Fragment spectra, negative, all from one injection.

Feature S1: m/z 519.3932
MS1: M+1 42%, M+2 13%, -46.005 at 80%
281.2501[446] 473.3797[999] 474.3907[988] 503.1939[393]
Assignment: Best ion formula, uncertain: C28H55O8-. Eluted at 9.2 min.

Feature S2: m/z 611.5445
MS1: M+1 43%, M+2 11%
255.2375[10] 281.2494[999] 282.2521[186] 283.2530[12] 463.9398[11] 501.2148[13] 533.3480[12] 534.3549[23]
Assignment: Tentative formulas, best first: C38H75O3S- (score 0.13, explains 47%). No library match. Eluted at 9.2 min.

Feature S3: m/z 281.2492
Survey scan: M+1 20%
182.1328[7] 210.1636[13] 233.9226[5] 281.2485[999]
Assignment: Likely formula C18H34O2 ([M-H]-, ion C18H33O2-). Likely class: Fatty Acyls. A better scan would help confirm this. Eluted at 9.2 min.

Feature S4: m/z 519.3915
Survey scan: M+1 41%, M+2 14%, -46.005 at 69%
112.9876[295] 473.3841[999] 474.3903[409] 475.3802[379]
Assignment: Best ion formula, uncertain: C28H55O8-. Eluted at 9.2 min.
Assigned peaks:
  112.9876 C4HO4-
  473.3841 C27H53O6- (loss of CH2O2)

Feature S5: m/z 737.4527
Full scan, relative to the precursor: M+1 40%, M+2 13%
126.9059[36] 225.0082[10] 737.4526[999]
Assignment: Best ion formula, uncertain: C37H69O12S-. A better scan would help confirm this. Eluted at 9.2 min.

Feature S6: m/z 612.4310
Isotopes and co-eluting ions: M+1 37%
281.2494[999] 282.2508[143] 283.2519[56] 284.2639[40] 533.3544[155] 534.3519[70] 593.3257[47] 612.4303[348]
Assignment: Likely formula C32H65NO6S ([M+Na-2H]-, ion C32H63NNaO6S-). Another ion of the same compound would help confirm this. Eluted at 9.3 min.
Assigned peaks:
  281.2494 C18H33O2-
  612.4303 C32H63NNaO6S- (precursor)

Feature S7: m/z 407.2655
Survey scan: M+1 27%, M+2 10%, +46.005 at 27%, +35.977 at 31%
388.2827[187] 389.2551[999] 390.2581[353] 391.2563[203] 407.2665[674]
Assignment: Best ion formula, uncertain: C20H39O8-. A better scan would help confirm this. Eluted at 9.4 min.
Assigned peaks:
  389.2551 C20H37O7- (loss of H2O)
  407.2665 C20H39O8- (precursor)

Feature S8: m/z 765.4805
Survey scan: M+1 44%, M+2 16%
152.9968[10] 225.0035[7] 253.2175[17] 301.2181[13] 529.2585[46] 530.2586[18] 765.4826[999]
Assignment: Composition C39H73O12S-; not identified further. A better scan would help confirm this. Eluted at 9.5 min.

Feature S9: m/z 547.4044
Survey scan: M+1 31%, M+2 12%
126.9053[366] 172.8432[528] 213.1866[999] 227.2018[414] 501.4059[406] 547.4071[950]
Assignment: Best ion formula, uncertain: C30H59O6S-. Eluted at 9.5 min.
Assigned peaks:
  213.1866 C13H25O2-
  227.2018 C14H27O2-
  547.4071 C30H59O6S- (precursor)
Structure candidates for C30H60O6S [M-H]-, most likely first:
  CCCCCCCCCCCCC(=O)OC(CO)COS(C)(=O)(CCCCCCCCCCC)C(C)=O, p=0.10
  none of these, p=0.90

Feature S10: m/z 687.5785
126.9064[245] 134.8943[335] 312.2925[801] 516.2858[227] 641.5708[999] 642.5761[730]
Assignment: Best ion formula, uncertain: C40H79O8-. A better scan would help confirm this. The spectrum may be mixed. Eluted at 9.6 min.

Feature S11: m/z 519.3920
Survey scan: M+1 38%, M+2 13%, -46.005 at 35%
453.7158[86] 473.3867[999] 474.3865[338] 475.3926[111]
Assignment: Composition C28H55O8-; not identified further. A better scan would help confirm this. Eluted at 9.6 min.
Assigned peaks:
  473.3867 C27H53O6- (loss of CH2O2)

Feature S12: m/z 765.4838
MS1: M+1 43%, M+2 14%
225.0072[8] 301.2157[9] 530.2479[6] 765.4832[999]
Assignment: Best ion formula, uncertain: C39H73O12S-. A better scan would help confirm this. Eluted at 9.6 min.

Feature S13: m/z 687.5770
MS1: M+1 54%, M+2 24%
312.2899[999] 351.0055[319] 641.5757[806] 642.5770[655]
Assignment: Best ion formula, uncertain: C40H79O8-. A better scan would help confirm this. Eluted at 9.6 min.

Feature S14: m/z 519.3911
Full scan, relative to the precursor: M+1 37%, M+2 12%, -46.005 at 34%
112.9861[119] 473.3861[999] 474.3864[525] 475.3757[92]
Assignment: Best ion formula, uncertain: C28H55O8-. A better scan would help confirm this. Eluted at 9.6 min.
Assigned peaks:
  473.3861 C27H53O6- (loss of CH2O2)

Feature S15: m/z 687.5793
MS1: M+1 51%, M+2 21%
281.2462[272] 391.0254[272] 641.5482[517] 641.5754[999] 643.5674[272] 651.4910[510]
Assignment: Best ion formula, uncertain: C40H79O8-. A better scan would help confirm this. Some main peaks are unassigned, so the spectrum may be mixed. Eluted at 9.7 min.

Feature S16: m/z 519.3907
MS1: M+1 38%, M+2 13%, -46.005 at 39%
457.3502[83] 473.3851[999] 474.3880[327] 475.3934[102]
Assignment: Composition C28H55O8-; not identified further. A better scan would help confirm this. Eluted at 9.7 min.
Assigned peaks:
  473.3851 C27H53O6- (loss of CH2O2)

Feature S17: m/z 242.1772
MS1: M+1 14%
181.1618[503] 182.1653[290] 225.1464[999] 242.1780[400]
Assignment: Composition C13H24NO3-; not identified further. A better scan would help confirm this. Some main peaks are unassigned, so the spectrum may be mixed. Eluted at 9.7 min.

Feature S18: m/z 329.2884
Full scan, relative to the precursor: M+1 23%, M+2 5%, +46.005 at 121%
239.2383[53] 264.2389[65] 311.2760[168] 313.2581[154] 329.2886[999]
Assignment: Best ion formula, uncertain: C19H38NO3-. The selected precursor is its M+1 isotope peak. Eluted at 9.8 min.

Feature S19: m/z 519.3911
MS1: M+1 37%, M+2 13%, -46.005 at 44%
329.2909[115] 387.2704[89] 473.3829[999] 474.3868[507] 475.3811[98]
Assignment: Composition C28H55O8-; not identified further. A better scan would help confirm this. Eluted at 9.8 min.

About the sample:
Organism or sample type: Asparagopsis taxiformis
Instrument: Bruker timsTOF
Preparation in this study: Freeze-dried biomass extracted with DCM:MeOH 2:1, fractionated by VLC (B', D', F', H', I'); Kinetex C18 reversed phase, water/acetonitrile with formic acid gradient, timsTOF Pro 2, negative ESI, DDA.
This injection: extract: crude extract; material: gametophyte thalli; time: Winter; sampling year: 2023; chromatography: Reversed phase; Phenomenex Kinetex C18 (50 x 2.1mm,1.7um)
Title: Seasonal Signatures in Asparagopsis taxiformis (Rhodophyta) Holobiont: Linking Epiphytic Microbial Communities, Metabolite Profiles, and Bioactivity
